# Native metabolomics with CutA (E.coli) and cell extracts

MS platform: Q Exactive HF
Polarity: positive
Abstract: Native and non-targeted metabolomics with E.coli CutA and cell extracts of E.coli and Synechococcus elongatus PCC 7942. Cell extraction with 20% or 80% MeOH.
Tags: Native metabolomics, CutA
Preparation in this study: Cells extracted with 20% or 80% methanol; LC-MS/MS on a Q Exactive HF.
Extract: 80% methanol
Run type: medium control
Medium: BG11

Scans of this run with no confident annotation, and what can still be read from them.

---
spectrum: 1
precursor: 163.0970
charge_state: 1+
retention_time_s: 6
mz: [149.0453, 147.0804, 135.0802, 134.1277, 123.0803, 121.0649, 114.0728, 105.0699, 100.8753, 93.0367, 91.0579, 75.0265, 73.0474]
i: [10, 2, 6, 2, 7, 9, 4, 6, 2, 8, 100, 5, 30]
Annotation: No annotation.

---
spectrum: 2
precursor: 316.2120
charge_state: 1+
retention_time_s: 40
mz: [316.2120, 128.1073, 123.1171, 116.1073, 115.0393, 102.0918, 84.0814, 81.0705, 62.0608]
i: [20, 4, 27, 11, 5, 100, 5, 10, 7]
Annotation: [M+H]+ of C16H29NO5; a weak lead is COC(=O)CCC(=O)OCCN1C(C)(C)CC(O)CC1(C)C or something close to it. Class: Fatty Acyls. (p = 0.52).
Annotated peaks: 62.0608: C2H8NO+; 81.0705: C6H9+; 84.0814: C5H10N+; 102.0918: C5H12NO+; 115.0393: C5H7O3+; 116.1073: C6H14NO+; 123.1171: C9H15+; 316.2120: precursor
Possible structures for C16H29NO5 [M+H]+ (probability): COC(=O)CCC(=O)OCCN1C(C)(C)CC(O)CC1(C)C 0.32; C=C(CC(=O)OC)OOCCN1C(C)(C)CC(O)CC1(C)C 0.06; COC(=O)CCC(=O)OCCN1C(C)(C)CCC(O)C1(C)C 0.05; COC(=O)CCC(=O)OC1CC(C)(C)N(CCO)C(C)(C)C1 (in silico) 0.03; not listed 0.54

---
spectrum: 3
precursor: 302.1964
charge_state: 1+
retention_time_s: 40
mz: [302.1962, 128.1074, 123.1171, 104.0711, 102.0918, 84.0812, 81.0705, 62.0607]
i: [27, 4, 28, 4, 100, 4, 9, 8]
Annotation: [M+H]+ of C15H27NO5; a weak lead is CC1(C)CC(OC(=O)CCC(=O)O)CC(C)(C)N1CCO or something close to it. (p = 0.52).
Annotated peaks: 62.0607: C2H8NO+; 81.0705: C6H9+; 102.0918: C5H12NO+; 123.1171: C9H15+; 302.1962: precursor
Possible structures for C15H27NO5 [M+H]+ (probability): CC1(C)CC(OC(=O)CCC(=O)O)CC(C)(C)N1CCO 0.38; CC1(C)CC(O)CC(C)(C)N1CCOC(=O)CCC(=O)O 0.05; CCON1C(C)(C)CC(OC(=O)CCC(=O)O)CC1(C)C 0.04; CC(O)N1C(C)(C)CC(OC(=O)CCC(=O)O)CC1(C)C 0.03; not listed 0.50

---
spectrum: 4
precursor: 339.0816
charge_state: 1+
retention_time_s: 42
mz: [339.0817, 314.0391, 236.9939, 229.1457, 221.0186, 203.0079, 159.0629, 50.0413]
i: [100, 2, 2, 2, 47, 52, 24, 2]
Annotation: Candidate ion formulas, none certain: C10H21NaO9P+ 0.51. The first would be C10H21O9P as [M+Na]+. If C10H21NaO9P+: peaks explained: 221.0186 C5H11NaO6P+, 203.0079 C5H9NaO5P+, 159.0629 C5H12NaO4+.

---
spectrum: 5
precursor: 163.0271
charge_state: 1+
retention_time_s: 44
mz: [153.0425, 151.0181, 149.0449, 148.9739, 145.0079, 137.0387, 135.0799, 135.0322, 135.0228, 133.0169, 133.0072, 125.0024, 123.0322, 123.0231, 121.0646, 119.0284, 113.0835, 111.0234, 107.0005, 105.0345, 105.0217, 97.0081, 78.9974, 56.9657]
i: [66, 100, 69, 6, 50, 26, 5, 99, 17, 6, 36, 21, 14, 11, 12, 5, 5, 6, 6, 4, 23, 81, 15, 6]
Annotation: Mass differences fit CO to 135.0322.

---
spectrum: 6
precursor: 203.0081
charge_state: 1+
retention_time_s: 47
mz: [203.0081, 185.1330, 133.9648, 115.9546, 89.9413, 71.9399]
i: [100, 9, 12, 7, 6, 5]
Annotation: Ion formula C5H9NaO5P+; adduct and structure open. Another ion of the same compound would help confirm this.

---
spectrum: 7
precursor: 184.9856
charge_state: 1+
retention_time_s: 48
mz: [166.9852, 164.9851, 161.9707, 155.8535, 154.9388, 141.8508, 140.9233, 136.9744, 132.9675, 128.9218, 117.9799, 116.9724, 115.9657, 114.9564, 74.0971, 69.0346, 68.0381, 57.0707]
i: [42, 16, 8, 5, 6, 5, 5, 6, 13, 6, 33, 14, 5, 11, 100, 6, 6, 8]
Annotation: No annotation.

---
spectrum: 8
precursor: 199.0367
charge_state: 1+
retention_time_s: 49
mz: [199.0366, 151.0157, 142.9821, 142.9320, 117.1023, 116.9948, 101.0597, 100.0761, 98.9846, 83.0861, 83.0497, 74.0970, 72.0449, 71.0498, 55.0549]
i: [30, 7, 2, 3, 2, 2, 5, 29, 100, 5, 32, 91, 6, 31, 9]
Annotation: Likely formula C5H11O6P ([M+H]+, ion C5H12O6P+). (p = 0.71).
Annotated peaks: 55.0549: C4H7+; 71.0498: C4H7O+; 83.0497: C5H7O+; 98.9846: H4O4P+; 101.0597: C5H9O2+ (H3PO4 lost); 151.0157: C4H8O4P+ (CH4O2 lost); 199.0366: precursor
Possible structures (probability): 2-C-Methylerythritol 4-phosphate, CC(O)(CO)C(O)COP(=O)(O)O as [M+H-H2O]+ 0.06; CC1(CO)OP(=O)(O)OCC1O as [M+H]+ 0.05; O=P1(O)OCC(CO)(CO)CO1 as [M+H]+ 0.04; O=P(O)(O)OCC1(CO)COC1 as [M+H]+ (in silico) 0.03; not listed 0.82

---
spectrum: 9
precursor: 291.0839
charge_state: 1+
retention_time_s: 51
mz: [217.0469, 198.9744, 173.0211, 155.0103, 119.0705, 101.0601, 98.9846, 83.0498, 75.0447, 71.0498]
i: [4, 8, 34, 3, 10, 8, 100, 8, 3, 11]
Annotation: Candidate ion formulas, none certain: C8H20O9P+ 0.62; C13H16NaO6+ 0.33. The first would be C8H19O9P as [M+H]+. If C8H20O9P+: fragments: 217.0469 C5H14O7P+, 173.0211 C3H10O6P+, 119.0705 C5H11O3+, 101.0601 C5H9O2+, 98.9846 H4O4P+, 83.0498 C5H7O+, 71.0498 C4H7O+.

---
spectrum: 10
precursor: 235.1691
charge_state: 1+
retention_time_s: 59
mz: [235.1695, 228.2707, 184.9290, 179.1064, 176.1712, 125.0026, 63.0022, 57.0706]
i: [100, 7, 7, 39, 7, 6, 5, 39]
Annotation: Tentatively 3,5-Ditert-butyl-4-hydroxybenzaldehyde, CC(C)(C)c1cc(C=O)cc(C(C)(C)C)c1O (C15H22O2, [M+H]+). (p = 0.56).
Annotated peaks: 57.0706: C4H9+; 179.1064: C11H15O2+ (C4H8 lost); 235.1695: precursor
Possible structures for C15H22O2 [M+H]+ (probability): 3,5-Ditert-butyl-4-hydroxybenzaldehyde, CC(C)(C)c1cc(C=O)cc(C(C)(C)C)c1O 0.56; 3,5-Di-tert-butylsalicylaldehyde, CC(C)(C)c1cc(C=O)c(O)c(C(C)(C)C)c1 0.09; not listed 0.35

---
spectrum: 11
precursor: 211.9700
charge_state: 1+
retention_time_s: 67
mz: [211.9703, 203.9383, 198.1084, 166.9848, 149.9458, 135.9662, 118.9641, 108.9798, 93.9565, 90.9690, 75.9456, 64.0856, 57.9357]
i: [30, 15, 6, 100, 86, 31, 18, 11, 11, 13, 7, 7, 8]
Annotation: Likely inorganic or metal-containing ion. (p = 0.65)

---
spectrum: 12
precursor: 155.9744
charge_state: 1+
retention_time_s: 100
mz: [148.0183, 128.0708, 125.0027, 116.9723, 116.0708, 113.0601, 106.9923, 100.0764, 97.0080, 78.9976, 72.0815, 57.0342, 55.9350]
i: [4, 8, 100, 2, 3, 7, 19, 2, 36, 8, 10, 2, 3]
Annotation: Unknown.

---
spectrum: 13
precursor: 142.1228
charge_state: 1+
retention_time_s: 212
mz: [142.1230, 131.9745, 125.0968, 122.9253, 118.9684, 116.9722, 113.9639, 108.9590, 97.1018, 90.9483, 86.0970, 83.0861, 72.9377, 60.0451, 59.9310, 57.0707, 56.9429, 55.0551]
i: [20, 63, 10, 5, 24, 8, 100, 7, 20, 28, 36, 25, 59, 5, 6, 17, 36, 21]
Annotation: Likely inorganic or metal-containing ion. (p = 0.80)

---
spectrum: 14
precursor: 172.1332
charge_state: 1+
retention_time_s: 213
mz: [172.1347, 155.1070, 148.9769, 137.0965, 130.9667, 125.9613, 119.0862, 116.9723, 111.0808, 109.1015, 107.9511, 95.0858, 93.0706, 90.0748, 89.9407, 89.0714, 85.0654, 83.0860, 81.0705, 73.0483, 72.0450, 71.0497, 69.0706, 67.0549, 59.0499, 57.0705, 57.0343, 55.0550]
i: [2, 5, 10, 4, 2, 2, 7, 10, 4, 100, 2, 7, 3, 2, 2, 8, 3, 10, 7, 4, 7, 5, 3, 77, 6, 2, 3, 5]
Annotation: Likely formula C9H14O2 ([M+NH4]+, ion C9H18NO2+). (p = 0.80).
Annotated peaks: 55.0550: C4H7+; 59.0499: C3H7O+; 67.0549: C5H7+; 71.0497: C4H7O+; 81.0705: C6H9+ (C3H9NO2 lost); 83.0860: C6H11+ (C3H7NO2 lost); 95.0858: C7H11+ (C2H7NO2 lost); 109.1015: C8H13+ (CH5NO2 lost); 119.0862: C9H11+ (2 H2O + NH3 lost); 155.1070: C9H15O2+ (NH3 lost); 172.1347: precursor

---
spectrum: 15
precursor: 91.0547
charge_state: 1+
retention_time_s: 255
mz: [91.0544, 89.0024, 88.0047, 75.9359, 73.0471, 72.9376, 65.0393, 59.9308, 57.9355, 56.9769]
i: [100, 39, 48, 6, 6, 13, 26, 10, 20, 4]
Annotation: Tentative composition C7H7+. This spectrum alone may not be enough to confirm it.

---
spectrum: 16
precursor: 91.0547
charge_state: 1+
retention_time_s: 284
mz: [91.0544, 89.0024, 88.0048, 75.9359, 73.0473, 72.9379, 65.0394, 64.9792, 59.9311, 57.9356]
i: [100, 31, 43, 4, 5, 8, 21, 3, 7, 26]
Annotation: Tentative composition C7H7+. This spectrum alone may not be enough to confirm it.

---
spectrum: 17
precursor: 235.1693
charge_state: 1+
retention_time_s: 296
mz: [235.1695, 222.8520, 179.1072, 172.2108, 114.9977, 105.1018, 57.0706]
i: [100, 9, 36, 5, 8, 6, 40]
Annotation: [M+H]+ of C15H22O2; a weak lead is 3,5-Ditert-butyl-4-hydroxybenzaldehyde, CC(C)(C)c1cc(C=O)cc(C(C)(C)C)c1O or something close to it. (p = 0.66).
Annotated peaks: 57.0706: C4H9+; 179.1072: C11H15O2+ (C4H8 lost); 235.1695: precursor
Possible structures for C15H22O2 [M+H]+ (probability): 3,5-Ditert-butyl-4-hydroxybenzaldehyde, CC(C)(C)c1cc(C=O)cc(C(C)(C)C)c1O 0.49; 3,5-Di-tert-butylsalicylaldehyde, CC(C)(C)c1cc(C=O)c(O)c(C(C)(C)C)c1 0.09; not listed 0.42

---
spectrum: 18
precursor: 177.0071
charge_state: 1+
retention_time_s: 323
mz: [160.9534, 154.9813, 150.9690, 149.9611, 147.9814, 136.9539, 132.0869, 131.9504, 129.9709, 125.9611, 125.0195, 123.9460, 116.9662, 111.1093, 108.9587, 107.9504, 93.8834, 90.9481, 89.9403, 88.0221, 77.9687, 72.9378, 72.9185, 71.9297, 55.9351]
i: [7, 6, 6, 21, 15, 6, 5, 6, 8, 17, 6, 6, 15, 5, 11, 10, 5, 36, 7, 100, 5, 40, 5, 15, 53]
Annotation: Likely inorganic or metal-containing ion. (p = 0.80)

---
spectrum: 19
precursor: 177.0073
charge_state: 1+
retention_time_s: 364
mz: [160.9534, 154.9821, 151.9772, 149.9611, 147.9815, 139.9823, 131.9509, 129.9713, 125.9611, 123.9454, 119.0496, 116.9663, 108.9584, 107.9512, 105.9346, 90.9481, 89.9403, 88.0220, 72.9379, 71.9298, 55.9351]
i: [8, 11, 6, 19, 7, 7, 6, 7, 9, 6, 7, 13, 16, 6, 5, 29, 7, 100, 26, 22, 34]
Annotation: Likely inorganic or metal-containing ion. (p = 0.80)
